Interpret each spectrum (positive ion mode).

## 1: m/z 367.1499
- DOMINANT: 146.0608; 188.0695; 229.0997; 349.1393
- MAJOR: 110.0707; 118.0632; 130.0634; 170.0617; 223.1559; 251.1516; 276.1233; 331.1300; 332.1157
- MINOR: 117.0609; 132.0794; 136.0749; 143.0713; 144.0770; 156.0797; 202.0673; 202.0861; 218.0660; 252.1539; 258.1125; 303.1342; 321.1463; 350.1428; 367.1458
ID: Losses from the precursor: H2O to 349.1393, 2 H2O to 331.1300, CH2O2 + H2O to 303.1342. Fragments: 349.1393 C17H21N2O6+, 331.1300 C17H19N2O5+, 276.1233 C15H18NO4+, 188.0695 C11H10NO2+, 146.0608 C9H8NO+, 132.0794 C9H10N+. [M+H]+ of C17H22N2O7; a weak lead is 1-beta-D-Glucopyranosyl-L-tryptophan, NC(Cc1cn(C2OC(CO)C(O)C(O)C2O)c2ccccc12)C(=O)O or something close to it. Retention time: 54 s.
Possible structures for C17H22N2O7 [M+H]+ (probability): 1-beta-D-Glucopyranosyl-L-tryptophan, NC(Cc1cn(C2OC(CO)C(O)C(O)C2O)c2ccccc12)C(=O)O, p=0.17; Tryptophan 2-C-mannoside, NC(Cc1c(C2OC(CO)C(O)C(O)C2O)[nH]c2ccccc12)C(=O)O, p=0.04; other, p=0.79

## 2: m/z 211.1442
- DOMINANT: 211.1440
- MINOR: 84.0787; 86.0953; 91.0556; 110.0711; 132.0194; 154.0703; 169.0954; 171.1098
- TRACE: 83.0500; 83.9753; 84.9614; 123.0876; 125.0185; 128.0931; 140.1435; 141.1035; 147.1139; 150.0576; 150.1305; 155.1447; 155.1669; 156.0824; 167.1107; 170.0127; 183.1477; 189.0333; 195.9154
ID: Losses from the precursor: CO to 183.1477. Assigned ions: 183.1477 C10H19N2O+, 169.0954 C8H13N2O2+, 86.0953 C5H12N+. Composition C11H19N2O2+; not identified further. Possibly formed in the source. Retention time: 63 s.

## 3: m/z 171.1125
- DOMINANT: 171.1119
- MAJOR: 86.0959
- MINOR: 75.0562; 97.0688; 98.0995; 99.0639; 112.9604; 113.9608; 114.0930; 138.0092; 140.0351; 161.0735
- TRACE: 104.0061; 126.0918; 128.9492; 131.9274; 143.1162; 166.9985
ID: Losses from the precursor: CO to 143.1162, CH3NO to 126.0918. Fragment formulas: 126.0918 C7H12NO+, 86.0959 C5H12N+, 75.0562 C2H7N2O+. C8H15N2O2+; most likely C8H14N2O2 as [M+H]+. No structure assigned. Retention time: 56 s.

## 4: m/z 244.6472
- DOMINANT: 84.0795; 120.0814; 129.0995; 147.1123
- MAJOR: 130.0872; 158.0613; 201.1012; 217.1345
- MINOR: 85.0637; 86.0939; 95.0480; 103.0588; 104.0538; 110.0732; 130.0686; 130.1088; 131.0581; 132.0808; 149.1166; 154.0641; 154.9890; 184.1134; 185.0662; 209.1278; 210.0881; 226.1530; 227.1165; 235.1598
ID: No confident match or formula. Retention time: 54 s.

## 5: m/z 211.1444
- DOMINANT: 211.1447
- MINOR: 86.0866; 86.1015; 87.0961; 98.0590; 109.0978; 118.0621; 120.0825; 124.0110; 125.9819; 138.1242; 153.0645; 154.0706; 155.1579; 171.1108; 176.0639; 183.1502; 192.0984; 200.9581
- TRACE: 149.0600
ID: Losses from the precursor: CO to 183.1502. Composition C11H19N2O2+; not identified further. Retention time: 62 s.

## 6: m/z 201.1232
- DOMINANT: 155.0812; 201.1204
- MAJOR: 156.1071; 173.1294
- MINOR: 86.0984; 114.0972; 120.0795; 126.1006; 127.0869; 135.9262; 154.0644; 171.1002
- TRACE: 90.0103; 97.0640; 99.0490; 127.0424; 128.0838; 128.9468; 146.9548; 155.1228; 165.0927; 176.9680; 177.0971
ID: Losses from the precursor: C2H6O to 155.0812. Fragments with one fitting formula: 127.0869 C6H11N2O+. Tentative formulas, best first: C9H17N2O3+ (38% of fragment height). Retention time: 59 s.

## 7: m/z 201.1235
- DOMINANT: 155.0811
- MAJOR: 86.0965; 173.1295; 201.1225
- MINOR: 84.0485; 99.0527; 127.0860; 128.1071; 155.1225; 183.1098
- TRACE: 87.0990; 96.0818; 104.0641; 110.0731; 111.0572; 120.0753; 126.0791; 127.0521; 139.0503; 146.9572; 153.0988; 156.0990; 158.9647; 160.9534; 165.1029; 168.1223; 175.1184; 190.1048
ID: Losses from the precursor: C2H6O to 155.0811. C9H17N2O3+; most likely C9H16N2O3 as [M+H]+. No structure assigned. A better scan would help confirm this. Retention time: 57 s.

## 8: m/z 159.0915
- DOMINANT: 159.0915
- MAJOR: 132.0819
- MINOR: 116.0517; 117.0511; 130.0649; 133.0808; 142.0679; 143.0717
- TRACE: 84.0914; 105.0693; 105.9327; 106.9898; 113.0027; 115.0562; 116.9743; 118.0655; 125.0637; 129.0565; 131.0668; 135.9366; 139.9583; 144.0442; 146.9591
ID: Composition C10H11N2+; not identified further. A better scan would help confirm this. Retention time: 53 s.

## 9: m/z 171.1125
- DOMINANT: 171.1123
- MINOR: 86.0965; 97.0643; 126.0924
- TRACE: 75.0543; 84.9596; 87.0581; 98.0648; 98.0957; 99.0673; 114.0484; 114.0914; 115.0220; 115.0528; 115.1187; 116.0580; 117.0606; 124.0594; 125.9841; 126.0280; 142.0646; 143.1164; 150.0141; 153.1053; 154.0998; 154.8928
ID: Losses from the precursor: CO to 143.1164. C8H15N2O2+; most likely C8H14N2O2 as [M+H]+. No structure assigned. Likely class: Carboxylic acids and derivatives. A better scan would help confirm this. Retention time: 54 s.
Possible structures for C8H14N2O2 [M+H]+ (probability): CCC(C)C1NC(=O)CNC1=O, p=0.18; 3-(2-methylpropyl)piperazine-2,5-dione, CC(C)CC1NC(=O)CNC1=O, p=0.08; 3,3-diethylpiperazine-2,5-dione, CCC1(CC)NC(=O)CNC1=O, p=0.05; other, p=0.69

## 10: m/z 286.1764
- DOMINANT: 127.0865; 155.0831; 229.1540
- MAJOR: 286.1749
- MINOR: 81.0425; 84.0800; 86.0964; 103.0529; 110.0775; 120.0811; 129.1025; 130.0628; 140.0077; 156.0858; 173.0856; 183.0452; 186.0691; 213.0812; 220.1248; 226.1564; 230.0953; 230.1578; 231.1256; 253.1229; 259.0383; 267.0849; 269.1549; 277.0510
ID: Peaks explained: 229.1540 C11H21N2O3+, 129.1025 C6H13N2O+, 127.0865 C6H11N2O+, 103.0529 C8H7+, 86.0964 C5H12N+, 84.0800 C5H10N+. C13H24N3O4+; most likely C13H23N3O4 as [M+H]+. No structure assigned. Retention time: 57 s.
Possible structures for C13H23N3O4 [M+H]+ (probability): Gly-Pro-Ile, CCC(C)C(NC(=O)C1CCCN1C(=O)CN)C(=O)O, p=0.20; Gly-Pro-Leu, CC(C)CC(NC(=O)C1CCCN1C(=O)CN)C(=O)O, p=0.10; other, p=0.70

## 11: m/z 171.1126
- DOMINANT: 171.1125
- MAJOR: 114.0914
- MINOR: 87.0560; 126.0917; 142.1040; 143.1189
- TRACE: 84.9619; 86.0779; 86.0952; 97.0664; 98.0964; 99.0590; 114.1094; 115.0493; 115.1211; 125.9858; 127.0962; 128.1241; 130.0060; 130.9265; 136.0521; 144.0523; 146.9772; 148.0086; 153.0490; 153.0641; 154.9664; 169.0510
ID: Losses from the precursor: CH3NO to 126.0917, C4H8 to 115.0493. C8H15N2O2+; most likely C8H14N2O2 as [M+H]+. No structure assigned. Retention time: 63 s.

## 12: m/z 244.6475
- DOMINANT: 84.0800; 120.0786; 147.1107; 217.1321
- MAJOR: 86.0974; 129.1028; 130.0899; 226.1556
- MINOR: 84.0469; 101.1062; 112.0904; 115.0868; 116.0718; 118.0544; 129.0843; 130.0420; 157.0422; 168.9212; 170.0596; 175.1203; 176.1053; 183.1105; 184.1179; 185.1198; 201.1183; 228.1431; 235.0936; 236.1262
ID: No confident match or formula. Retention time: 56 s.

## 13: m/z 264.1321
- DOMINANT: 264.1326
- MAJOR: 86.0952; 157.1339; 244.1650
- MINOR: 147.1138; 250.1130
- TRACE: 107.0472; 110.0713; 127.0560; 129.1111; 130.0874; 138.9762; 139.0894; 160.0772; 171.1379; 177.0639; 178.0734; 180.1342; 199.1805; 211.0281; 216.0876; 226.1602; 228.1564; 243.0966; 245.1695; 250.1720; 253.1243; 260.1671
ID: C11H19N3NaO3+; most likely C11H19N3O3 as [M+Na]+. No structure assigned. This ion alone may not settle the call. Retention time: 62 s.

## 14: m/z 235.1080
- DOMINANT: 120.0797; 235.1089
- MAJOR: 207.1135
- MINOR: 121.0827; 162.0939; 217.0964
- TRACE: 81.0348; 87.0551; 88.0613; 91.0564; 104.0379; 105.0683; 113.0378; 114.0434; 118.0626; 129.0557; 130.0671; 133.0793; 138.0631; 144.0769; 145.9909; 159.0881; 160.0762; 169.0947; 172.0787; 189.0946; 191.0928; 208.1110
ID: Losses from the precursor: CO to 207.1135. [M+H]+ of C12H14N2O3; a weak lead is CYCLO(-PHE-SER), O=C1NC(Cc2ccccc2)C(=O)NC1CO or something close to it. Likely class: Carboxylic acids and derivatives. A better scan would help confirm this. Retention time: 62 s.
Possible structures for C12H14N2O3 [M+H]+ (probability): CYCLO(-PHE-SER), O=C1NC(Cc2ccccc2)C(=O)NC1CO, p=0.68; other, p=0.32

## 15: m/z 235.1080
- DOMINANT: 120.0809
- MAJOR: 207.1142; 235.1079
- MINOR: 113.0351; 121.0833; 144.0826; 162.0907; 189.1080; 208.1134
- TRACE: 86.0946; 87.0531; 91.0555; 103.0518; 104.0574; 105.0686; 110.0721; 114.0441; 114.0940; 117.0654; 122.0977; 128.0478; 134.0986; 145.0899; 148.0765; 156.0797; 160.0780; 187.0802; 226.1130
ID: [M+H]+ of C12H14N2O3; a weak lead is CYCLO(-PHE-SER), O=C1NC(Cc2ccccc2)C(=O)NC1CO or something close to it. Likely class: Carboxylic acids and derivatives. A better scan would help confirm this. Retention time: 61 s.
Possible structures for C12H14N2O3 [M+H]+ (probability): CYCLO(-PHE-SER), O=C1NC(Cc2ccccc2)C(=O)NC1CO, p=0.69; other, p=0.31

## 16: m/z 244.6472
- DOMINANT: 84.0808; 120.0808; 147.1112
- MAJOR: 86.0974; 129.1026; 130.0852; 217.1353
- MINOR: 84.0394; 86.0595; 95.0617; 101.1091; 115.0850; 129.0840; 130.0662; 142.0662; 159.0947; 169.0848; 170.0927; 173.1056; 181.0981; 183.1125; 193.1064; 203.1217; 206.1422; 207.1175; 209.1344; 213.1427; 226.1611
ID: Unknown. Retention time: 55 s.

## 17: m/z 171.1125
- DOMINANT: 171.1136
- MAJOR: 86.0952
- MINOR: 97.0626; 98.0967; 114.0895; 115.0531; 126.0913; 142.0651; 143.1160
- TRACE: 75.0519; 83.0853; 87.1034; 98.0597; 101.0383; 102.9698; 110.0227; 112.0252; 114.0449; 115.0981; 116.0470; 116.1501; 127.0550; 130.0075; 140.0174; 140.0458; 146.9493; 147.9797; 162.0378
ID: Losses from the precursor: CH3NO to 126.0913. Composition C8H15N2O2+; not identified further. A better scan would help confirm this. Retention time: 53 s.

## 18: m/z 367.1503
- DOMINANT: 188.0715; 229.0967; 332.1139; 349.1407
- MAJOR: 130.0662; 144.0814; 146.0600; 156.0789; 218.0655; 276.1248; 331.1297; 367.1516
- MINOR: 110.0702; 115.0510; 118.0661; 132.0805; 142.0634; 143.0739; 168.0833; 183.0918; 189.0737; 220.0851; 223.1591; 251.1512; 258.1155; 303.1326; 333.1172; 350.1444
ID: Losses from the precursor: H2O to 349.1407, H2O + NH3 to 332.1139, 2 H2O to 331.1297, CH2O2 + H2O to 303.1326. Fragment formulas: 349.1407 C17H21N2O6+, 229.0967 C13H13N2O2+, 188.0715 C11H10NO2+. [M+H]+ of C17H22N2O7; probably 1-beta-D-Glucopyranosyl-L-tryptophan, NC(Cc1cn(C2OC(CO)C(O)C(O)C2O)c2ccccc12)C(=O)O or a near isomer. Retention time: 53 s.
Possible structures for C17H22N2O7 [M+H]+ (probability): Tryptophan 2-C-mannoside, NC(Cc1c(C2OC(CO)C(O)C(O)C2O)[nH]c2ccccc12)C(=O)O, p=0.30; 1-beta-D-Glucopyranosyl-L-tryptophan, NC(Cc1cn(C2OC(CO)C(O)C(O)C2O)c2ccccc12)C(=O)O, p=0.22; O=C(O)C1Cc2c([nH]c3ccccc23)C(C(O)C(O)C(O)C(O)CO)N1, p=0.03; other, p=0.45

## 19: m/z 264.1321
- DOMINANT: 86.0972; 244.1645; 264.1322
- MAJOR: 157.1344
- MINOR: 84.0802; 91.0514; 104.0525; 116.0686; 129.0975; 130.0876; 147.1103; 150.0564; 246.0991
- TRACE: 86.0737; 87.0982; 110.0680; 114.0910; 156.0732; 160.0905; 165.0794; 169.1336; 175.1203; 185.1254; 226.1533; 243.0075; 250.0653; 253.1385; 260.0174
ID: Composition C11H19N3NaO3+; not identified further. This ion alone may not settle the call. Retention time: 63 s.

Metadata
Organism listed for the study: Homo sapiens
Instrument: maXis
Preparation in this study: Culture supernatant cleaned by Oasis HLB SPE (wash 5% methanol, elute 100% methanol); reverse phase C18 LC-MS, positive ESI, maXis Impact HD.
This injection: setting: aerobic; medium: tryptic soy broth; method: C18 reverse phase, positive ESI, maXis Impact HD; material: culture supernatant; extract: SPE, 100% methanol elution; strain: Staphylococcus epidermidis SK135
Study: HMP cultures full set
